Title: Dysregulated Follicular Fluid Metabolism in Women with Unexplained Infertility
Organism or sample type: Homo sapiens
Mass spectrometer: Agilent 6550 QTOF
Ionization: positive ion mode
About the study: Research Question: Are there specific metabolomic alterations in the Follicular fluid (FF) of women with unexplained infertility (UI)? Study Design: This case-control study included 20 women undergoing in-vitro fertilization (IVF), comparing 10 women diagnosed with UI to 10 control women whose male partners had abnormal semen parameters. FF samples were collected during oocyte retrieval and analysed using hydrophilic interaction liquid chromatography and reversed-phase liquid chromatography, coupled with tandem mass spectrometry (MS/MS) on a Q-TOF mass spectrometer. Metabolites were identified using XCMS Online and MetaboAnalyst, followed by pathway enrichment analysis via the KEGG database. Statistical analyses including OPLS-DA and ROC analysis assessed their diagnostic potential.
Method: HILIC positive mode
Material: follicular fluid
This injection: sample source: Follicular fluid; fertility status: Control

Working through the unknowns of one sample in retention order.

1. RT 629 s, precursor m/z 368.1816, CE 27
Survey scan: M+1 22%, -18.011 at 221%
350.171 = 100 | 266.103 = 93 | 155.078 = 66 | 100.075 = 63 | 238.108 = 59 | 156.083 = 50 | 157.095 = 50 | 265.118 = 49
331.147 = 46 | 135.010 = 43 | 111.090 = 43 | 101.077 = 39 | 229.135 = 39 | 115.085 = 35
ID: Neutral losses: H2O to 350.171.

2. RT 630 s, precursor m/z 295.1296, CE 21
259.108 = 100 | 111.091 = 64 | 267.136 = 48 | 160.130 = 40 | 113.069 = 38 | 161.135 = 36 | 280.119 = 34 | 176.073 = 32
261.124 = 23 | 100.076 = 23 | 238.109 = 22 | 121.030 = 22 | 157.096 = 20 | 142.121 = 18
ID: Neutral losses: 2 H2O to 259.108. Low-mass fragments fit 157.096 C7H13N2O2+, 113.069 C5H9N2O+, 111.091 C6H11N2+.

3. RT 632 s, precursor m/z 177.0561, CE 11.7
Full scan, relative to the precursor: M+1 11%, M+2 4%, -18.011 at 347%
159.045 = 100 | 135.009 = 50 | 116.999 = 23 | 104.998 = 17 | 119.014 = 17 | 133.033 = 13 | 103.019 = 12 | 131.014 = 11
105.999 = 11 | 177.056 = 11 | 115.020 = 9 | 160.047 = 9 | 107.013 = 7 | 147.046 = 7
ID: Reads as aluminium adduct ion (AlC5H12NO4+).

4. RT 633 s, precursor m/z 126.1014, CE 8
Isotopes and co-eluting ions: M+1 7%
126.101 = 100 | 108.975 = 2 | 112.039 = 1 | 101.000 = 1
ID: Ion formula probably C6H12N3+.

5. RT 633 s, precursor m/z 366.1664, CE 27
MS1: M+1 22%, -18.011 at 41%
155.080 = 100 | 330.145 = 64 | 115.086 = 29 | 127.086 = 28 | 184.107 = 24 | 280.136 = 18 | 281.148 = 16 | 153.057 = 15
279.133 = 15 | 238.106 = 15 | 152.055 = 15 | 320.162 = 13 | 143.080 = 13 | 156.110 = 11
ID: Neutral losses: 2 H2O to 330.145, CH2O2 to 320.162. Low-mass fragments fit 155.080 C7H11N2O2+, 143.080 C6H11N2O2+, 127.086 C6H11N2O+, 115.086 C5H11N2O+.

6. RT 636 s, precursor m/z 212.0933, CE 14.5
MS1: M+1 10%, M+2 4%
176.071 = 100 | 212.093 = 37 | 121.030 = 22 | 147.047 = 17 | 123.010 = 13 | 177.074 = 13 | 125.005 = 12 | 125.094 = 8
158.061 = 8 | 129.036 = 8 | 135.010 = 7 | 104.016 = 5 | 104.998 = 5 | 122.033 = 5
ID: Neutral losses: 2 H2O to 176.071, C3H9NO2 to 121.030.

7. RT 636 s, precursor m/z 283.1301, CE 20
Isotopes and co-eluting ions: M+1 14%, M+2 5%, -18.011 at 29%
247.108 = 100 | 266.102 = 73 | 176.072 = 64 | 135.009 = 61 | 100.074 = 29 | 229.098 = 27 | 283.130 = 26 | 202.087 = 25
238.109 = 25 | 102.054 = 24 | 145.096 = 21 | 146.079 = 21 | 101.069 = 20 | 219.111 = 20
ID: Neutral losses: NH3 to 266.102, 2 H2O to 247.108, CH3NO to 238.109, 3 H2O to 229.098. Ion C10H23N2O5S+, likely [M+H]+ of C10H22N2O5S; structure open.

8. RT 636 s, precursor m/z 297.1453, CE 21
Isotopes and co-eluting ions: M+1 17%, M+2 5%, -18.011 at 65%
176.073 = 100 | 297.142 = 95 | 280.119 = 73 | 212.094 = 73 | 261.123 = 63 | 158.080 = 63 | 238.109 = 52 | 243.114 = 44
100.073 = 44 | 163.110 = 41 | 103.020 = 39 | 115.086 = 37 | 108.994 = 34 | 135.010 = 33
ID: Neutral losses: NH3 to 280.119, 2 H2O to 261.123, 3 H2O to 243.114.

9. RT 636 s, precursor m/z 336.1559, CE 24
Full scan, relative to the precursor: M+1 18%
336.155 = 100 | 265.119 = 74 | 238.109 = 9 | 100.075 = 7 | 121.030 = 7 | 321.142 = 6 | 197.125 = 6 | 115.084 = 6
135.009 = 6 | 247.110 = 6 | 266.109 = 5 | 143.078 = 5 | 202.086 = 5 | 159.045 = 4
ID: Formula candidates: C13H26N3O5S+, score 0.08.

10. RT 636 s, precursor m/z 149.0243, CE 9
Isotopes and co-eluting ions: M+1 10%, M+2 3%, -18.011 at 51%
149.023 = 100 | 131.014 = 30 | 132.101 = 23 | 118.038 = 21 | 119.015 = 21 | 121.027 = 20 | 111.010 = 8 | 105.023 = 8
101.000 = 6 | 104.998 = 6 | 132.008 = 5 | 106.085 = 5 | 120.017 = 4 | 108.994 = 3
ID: Neutral losses: H2O to 131.014, CH2O to 119.015.

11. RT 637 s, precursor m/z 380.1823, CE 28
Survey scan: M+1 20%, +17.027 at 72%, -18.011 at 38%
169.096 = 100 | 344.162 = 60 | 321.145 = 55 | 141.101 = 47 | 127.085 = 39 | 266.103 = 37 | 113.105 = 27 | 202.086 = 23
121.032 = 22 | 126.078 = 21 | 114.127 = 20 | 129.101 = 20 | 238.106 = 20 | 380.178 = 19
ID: Low-mass fragments fit 141.101 C7H13N2O+, 129.101 C6H13N2O+.

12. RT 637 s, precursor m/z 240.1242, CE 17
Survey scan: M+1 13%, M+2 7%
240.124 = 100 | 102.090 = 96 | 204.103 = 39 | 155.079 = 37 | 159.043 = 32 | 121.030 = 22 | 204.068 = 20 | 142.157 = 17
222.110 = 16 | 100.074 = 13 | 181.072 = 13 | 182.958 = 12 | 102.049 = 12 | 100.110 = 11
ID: Neutral losses: 2 H2O to 204.103. Low-mass fragments fit 142.157 C9H20N+, 102.090 C5H12NO+.

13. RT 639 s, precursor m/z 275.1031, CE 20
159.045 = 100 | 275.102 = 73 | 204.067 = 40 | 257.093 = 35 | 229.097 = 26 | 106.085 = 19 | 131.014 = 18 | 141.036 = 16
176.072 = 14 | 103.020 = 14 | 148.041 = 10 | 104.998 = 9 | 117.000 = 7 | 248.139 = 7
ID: Neutral losses: H2O to 257.093, CH2O2 to 229.097. Low-mass fragments fit 106.085 C4H12NO2+.

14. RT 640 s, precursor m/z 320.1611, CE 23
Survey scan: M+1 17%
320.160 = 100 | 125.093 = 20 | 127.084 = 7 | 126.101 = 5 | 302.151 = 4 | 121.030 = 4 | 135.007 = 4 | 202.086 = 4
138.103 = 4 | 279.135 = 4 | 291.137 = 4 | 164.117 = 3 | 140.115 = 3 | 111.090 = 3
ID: Neutral losses: H2O to 302.151. Low-mass fragments fit 164.117 C9H14N3+, 111.090 C6H11N2+.

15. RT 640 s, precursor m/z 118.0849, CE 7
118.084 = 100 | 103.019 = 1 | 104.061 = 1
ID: Ion formula C5H12NO2+; adduct and structure open. This scan alone may not settle the call.

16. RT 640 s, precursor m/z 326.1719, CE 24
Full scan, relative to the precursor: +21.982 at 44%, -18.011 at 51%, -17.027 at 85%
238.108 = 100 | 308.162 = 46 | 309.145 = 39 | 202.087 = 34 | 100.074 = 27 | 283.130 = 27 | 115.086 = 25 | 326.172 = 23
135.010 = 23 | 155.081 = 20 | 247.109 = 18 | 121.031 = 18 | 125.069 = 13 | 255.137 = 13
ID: Neutral losses: NH3 to 309.145, H2O to 308.162. Low-mass fragments fit 115.086 C5H11N2O+.

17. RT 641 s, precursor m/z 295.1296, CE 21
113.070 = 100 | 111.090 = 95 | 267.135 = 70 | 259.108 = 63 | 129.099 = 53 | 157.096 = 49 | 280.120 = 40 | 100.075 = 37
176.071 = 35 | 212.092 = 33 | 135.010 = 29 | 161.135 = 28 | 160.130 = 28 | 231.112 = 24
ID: Neutral losses: CO to 267.135, 2 H2O to 259.108. Low-mass fragments fit 157.096 C7H13N2O2+, 113.070 C5H9N2O+, 100.075 C5H10NO+.

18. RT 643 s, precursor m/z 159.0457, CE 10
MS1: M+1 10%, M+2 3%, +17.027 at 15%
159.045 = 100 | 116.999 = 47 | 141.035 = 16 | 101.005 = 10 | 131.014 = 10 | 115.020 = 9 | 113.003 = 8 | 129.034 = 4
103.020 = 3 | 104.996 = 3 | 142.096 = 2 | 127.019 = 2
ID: Neutral losses: H2O to 141.035, C2H4 to 131.014, C3H6 to 116.999, C2H6O to 113.003. Ion formula probably C7H11O2S+. May be an in-source fragment.

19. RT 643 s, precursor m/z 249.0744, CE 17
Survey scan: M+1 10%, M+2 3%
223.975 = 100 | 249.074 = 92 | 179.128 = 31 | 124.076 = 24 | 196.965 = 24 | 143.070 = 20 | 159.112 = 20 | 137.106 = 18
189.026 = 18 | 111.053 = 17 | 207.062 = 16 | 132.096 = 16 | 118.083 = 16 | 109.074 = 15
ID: Unknown.

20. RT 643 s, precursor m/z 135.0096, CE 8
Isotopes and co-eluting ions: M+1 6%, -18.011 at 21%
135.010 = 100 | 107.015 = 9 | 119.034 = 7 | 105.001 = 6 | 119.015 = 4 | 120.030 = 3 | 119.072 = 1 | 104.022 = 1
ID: Neutral losses: CO to 107.015. Ion formula probably C4H7O3S+. May be an in-source fragment.

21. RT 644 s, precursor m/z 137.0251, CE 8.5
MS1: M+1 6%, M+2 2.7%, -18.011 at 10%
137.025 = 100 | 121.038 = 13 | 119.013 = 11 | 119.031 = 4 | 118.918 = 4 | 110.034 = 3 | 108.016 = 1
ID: Ion formula probably C4H9O3S+. This scan alone may not settle the call.

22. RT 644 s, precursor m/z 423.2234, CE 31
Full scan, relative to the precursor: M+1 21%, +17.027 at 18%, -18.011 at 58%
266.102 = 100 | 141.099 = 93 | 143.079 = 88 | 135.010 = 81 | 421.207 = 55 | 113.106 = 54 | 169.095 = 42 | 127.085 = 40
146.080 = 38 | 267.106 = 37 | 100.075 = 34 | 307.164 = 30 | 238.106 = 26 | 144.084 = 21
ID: Low-mass fragments fit 146.080 C6H12NO3+, 127.085 C6H11N2O+, 113.106 C6H13N2+, 100.075 C5H10NO+.

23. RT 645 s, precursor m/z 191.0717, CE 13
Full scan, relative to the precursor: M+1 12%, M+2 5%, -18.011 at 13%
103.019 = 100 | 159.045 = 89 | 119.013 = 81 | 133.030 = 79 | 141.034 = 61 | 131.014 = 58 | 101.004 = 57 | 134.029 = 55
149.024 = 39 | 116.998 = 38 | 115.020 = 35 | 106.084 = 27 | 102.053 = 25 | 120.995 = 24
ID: Neutral losses: CH4O to 159.045, C3H6 to 149.024.

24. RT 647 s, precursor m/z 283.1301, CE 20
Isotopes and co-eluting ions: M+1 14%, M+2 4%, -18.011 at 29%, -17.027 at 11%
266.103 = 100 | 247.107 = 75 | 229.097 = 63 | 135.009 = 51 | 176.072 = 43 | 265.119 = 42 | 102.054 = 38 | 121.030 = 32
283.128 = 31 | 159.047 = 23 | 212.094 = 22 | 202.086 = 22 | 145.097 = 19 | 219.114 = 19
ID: Neutral losses: NH3 to 266.103, H2O to 265.119, 3 H2O to 229.097, CH2O2 + H2O to 219.114. Ion C10H23N2O5S+, likely [M+H]+ of C10H22N2O5S; structure open.

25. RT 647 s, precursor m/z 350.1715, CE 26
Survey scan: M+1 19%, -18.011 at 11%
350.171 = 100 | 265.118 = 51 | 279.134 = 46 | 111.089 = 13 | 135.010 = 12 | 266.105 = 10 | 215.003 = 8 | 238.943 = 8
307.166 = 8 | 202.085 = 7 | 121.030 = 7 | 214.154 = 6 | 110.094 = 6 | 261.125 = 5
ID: Neutral losses: HNCO to 307.166. Formula candidates: C14H28N3O5S+, score 0.78. Top candidate: [M+H]+ of C14H27N3O5S.

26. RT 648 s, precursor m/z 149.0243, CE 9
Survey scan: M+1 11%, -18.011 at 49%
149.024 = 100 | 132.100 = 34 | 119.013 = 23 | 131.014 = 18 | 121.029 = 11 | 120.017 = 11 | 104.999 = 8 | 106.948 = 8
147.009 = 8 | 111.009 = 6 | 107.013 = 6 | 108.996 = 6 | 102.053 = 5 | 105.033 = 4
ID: Neutral losses: H2O to 131.014, CO to 121.029, CH2O to 119.013, C2H2O to 107.013.

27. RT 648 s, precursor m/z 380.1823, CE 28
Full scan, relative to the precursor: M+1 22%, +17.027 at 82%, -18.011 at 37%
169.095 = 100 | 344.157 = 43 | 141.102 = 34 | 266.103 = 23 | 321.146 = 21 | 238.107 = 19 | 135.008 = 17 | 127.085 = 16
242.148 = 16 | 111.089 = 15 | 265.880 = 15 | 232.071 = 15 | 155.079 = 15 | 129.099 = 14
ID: Low-mass fragments fit 169.095 C8H13N2O2+, 155.079 C7H11N2O2+, 127.085 C6H11N2O+.

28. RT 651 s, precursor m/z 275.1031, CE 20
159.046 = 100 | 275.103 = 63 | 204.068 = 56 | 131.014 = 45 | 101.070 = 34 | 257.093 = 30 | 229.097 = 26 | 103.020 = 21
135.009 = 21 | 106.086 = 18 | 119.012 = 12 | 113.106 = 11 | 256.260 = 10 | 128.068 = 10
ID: Neutral losses: H2O to 257.093, CH2O2 to 229.097. Low-mass fragments fit 113.106 C6H13N2+, 101.070 C4H9N2O+.

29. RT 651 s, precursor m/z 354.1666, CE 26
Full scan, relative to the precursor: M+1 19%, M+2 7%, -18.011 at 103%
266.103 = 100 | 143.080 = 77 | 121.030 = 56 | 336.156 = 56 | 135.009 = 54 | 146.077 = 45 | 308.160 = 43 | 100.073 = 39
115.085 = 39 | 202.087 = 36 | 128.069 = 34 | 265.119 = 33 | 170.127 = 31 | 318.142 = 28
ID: Neutral losses: H2O to 336.156, CH2O2 to 308.160. Low-mass fragments fit 170.127 C8H16N3O+, 143.080 C6H11N2O2+, 115.085 C5H11N2O+.
